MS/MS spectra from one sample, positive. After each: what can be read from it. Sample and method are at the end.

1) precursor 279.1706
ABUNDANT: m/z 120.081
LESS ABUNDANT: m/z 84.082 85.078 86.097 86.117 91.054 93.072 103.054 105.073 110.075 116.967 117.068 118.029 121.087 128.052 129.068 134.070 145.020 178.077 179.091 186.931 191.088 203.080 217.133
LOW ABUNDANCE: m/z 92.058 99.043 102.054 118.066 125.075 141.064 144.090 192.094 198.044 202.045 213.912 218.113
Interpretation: Ion C15H23N2O3+, likely [M+H]+ of C15H22N2O3; structure open. Eluted at 3.4 min.

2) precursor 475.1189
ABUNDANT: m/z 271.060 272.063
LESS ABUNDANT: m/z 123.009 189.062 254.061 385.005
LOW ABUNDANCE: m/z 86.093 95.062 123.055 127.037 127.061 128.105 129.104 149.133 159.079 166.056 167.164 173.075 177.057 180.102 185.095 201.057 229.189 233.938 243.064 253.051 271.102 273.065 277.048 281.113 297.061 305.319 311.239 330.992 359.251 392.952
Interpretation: By mass alone: 149.133 C11H17+, 123.055 C6H7N2O+. Eluted at 4.4 min.

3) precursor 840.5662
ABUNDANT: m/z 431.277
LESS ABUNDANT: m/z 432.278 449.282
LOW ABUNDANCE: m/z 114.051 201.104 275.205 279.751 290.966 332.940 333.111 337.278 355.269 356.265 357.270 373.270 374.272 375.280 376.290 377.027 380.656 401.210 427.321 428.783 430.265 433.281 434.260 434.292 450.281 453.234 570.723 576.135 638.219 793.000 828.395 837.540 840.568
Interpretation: Ion formula probably C48H80NaO10+. The selected precursor is its M+1 isotope peak. Estimated probability 0.66. Eluted at 5.6 min.

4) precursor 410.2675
ABUNDANT: m/z 238.253 [C16H32N+]
LESS ABUNDANT: m/z 239.260 256.264 [C16H34NO+]
LOW ABUNDANCE: m/z 84.082 [C5H10N+] 95.083 98.984 [H4O4P+] 104.022 107.085 [C8H11+] 109.104 116.995 121.097 135.117 [C10H15+] 139.116 142.022 153.096 178.040 202.082 207.063 210.100 218.163 222.056 230.195 240.254 241.060 243.210 [C18H27+] 254.930 258.261 271.256 275.037 281.934 305.153 326.268 [C19H36NO3+ loss of H5O3P] 329.244 336.228 [C16H35NO4P+ loss of C3H6O2] 367.166 392.261
Interpretation: Tentatively the lipid LPE O-14:1 (C19H40NO6P, [M+H]+). Estimated probability 0.58. Eluted at 6.3 min.

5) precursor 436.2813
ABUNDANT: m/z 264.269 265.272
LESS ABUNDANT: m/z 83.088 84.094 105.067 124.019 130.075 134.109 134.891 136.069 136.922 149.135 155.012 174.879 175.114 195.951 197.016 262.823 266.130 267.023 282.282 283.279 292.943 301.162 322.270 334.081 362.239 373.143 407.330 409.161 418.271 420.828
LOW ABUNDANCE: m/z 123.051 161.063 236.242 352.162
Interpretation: Ion formula probably C21H43NO6P+. Eluted at 6.5 min.

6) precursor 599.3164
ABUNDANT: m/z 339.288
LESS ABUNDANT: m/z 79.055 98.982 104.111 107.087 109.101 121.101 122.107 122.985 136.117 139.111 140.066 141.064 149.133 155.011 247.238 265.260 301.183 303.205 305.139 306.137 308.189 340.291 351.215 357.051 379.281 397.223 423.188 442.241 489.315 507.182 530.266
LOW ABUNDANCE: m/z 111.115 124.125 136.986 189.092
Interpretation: Ion formula probably C27H52O12P+. This scan alone may not settle the call. Eluted at 6.7 min.

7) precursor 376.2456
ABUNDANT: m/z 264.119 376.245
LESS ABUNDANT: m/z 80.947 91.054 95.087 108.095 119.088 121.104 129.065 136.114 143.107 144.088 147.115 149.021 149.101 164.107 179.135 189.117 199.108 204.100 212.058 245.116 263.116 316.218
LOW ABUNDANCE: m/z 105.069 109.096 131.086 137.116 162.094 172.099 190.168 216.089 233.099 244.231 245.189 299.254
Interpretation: By mass alone: 143.107 C8H15O2+, 131.086 C10H11+, 129.065 C5H9N2O2+, 91.054 C7H7+. Commonly read as 91.054 (benzyl or tropylium), though other structures fit. Eluted at 8.0 min.

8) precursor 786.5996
ABUNDANT: m/z 184.073 [C5H15NO4P+]
LESS ABUNDANT: m/z 54.037 72.880 82.006 131.033 [C5H7O4+] 155.008 183.909 184.222 185.075 215.090 [C10H15O5+] 229.065 [C17H9O+] 267.123 [C14H19O5+] 301.241 [C20H31NO+•] 362.763 373.181 376.236 403.191 415.198 418.292 420.289 431.347 473.291 [C24H44NO6P+•] 504.327 508.314 554.339 587.161 649.350 786.608 [C44H85NO8P+ (precursor)]
LOW ABUNDANCE: m/z 146.985 [C4H4O4P+] 322.876 364.010 437.109 517.412 537.395 599.484 [C35H68O5P+] 620.337
Interpretation: Ion formula probably C44H85NO8P+. Likely class: Glycerophospholipids. Estimated probability 0.83. Eluted at 8.9 min.

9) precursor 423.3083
ABUNDANT: m/z 209.117 [C12H17O3+] 237.112 [C13H17O4+]
LESS ABUNDANT: m/z 141.090 153.052 166.117 167.995 181.049 [C9H9O4+] 181.122 [C11H17O2+] 191.106 [C12H15O2+] 194.116 210.118 219.102 [C13H15O3+] 222.112 238.115 282.233 293.176 [C17H25O4+] 421.237
LOW ABUNDANCE: m/z 83.049 [C5H7O+] 98.074 109.028 [C6H5O2+] 137.021 137.135 146.980 165.094 183.126 185.132 [C14H17+] 194.196 195.134 204.107 236.061 317.183 321.141 330.229 337.168 365.203 394.304
Interpretation: Ion formula probably C25H43O5+. This scan alone may not settle the call. Estimated probability 0.79. Eluted at 9.1 min.

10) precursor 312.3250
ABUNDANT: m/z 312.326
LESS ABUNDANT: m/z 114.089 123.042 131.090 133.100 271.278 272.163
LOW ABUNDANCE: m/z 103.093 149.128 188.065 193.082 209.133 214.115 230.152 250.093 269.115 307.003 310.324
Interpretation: Ion formula probably C20H42NO+. This scan alone may not settle the call. Eluted at 10.1 min.

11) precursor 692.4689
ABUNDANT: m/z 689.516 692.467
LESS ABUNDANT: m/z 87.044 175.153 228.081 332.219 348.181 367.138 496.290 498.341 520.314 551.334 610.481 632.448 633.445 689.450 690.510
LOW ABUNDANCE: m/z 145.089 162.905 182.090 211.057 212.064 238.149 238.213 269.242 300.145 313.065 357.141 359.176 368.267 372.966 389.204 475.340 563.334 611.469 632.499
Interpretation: Mass differences fit C2H4O2 to 632.448. By mass alone: 87.044 C4H7O2+. Eluted at 10.1 min.

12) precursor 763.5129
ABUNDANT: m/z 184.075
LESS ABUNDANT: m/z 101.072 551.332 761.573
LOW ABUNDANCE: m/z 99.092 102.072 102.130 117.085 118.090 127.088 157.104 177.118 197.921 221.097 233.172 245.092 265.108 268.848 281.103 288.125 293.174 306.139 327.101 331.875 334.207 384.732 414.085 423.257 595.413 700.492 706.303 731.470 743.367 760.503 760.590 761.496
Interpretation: By mass alone: 101.072 C4H9N2O+, 99.092 C5H11N2+. Eluted at 10.1 min.

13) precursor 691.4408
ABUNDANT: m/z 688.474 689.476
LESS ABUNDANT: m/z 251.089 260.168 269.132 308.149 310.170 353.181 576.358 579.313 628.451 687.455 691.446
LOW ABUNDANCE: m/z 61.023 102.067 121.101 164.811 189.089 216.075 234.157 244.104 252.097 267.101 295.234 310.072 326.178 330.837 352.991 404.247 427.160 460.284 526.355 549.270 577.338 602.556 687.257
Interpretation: By mass alone: 121.101 C9H13+. Eluted at 10.3 min.

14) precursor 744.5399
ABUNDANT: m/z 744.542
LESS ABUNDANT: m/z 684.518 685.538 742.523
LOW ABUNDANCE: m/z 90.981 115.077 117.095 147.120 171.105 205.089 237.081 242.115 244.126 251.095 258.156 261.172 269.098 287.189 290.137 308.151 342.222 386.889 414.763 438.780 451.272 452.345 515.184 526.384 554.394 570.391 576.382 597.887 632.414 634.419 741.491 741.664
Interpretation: Ion formula probably C44H74NO8+. Eluted at 11.5 min.

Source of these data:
Organism: Mus musculus
Mass spectrometer: maXis
Extract: ethanol-water (9:1)
Health: healthy
Method: extraction ethanol-water (9:1); C18 positive ESI
Sex: female
Genotype: specific pathogen free
Dataset: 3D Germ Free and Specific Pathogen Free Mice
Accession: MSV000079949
